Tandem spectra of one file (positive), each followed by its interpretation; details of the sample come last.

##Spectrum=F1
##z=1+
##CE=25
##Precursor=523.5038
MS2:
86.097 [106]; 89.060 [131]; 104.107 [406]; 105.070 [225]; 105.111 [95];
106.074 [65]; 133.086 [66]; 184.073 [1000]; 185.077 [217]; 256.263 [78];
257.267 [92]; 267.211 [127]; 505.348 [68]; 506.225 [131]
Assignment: Fragments with one fitting formula: 105.070 C8H9+, 104.107 C5H14NO+, 89.060 C4H9O2+, 86.097 C5H12N+.

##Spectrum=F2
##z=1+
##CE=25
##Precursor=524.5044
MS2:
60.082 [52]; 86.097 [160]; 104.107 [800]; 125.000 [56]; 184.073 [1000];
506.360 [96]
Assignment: Fragments with one fitting formula: 104.107 C5H14NO+, 86.097 C5H12N+, 60.082 C3H10N+.

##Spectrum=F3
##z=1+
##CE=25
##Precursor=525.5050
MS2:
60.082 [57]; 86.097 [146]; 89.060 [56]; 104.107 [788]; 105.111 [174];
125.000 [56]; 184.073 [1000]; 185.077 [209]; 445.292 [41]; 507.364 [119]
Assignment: Fragments with one fitting formula: 104.107 C5H14NO+, 89.060 C4H9O2+, 86.097 C5H12N+, 60.082 C3H10N+.

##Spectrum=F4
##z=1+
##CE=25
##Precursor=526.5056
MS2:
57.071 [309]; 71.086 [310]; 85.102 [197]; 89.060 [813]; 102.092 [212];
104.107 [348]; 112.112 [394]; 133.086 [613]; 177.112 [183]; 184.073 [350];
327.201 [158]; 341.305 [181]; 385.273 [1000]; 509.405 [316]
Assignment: Fragments with one fitting formula: 112.112 C7H14N+, 104.107 C5H14NO+, 102.092 C5H12NO+, 89.060 C4H9O2+, 85.102 C6H13+, 71.086 C5H11+.

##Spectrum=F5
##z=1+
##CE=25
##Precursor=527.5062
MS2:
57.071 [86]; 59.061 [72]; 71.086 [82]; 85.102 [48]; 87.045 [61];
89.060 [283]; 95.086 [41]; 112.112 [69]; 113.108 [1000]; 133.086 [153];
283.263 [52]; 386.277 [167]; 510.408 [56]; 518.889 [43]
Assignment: Fragments with one fitting formula: 112.112 C7H14N+, 89.060 C4H9O2+, 87.045 C4H7O2+, 71.086 C5H11+, 59.061 C2H7N2+.

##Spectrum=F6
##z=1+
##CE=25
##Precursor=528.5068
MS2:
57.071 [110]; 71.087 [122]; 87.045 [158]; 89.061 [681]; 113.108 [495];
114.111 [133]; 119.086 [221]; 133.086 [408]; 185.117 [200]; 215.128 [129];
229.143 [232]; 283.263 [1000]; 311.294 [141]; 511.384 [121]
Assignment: Fragments with one fitting formula: 89.061 C4H9O2+, 87.045 C4H7O2+.

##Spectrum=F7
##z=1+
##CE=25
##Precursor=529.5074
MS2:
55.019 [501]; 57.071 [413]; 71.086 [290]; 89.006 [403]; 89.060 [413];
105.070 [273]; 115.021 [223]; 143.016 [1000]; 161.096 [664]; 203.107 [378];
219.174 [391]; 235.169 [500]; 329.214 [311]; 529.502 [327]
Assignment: Fragments with one fitting formula: 105.070 C8H9+, 89.060 C4H9O2+, 71.086 C5H11+.

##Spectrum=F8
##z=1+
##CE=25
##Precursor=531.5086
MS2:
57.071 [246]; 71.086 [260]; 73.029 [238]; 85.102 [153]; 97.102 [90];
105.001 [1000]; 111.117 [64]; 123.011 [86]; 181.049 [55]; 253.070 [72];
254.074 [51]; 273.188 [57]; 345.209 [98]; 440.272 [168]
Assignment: Fragments with one fitting formula: 111.117 C8H15+, 97.102 C7H13+, 85.102 C6H13+, 73.029 C3H5O2+, 71.086 C5H11+.

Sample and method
Source: Mus musculus
Acquired on: Thermo Q Exactive Plus Orbitrap
Dose: 100 mg/kg body weight weekly
Material: liver
Time: 12 weeks
Treatment: 50 nm polystyrene nanoplastic
Sample: chromatography: None (Direct infusion); condition: 50 nm
Title: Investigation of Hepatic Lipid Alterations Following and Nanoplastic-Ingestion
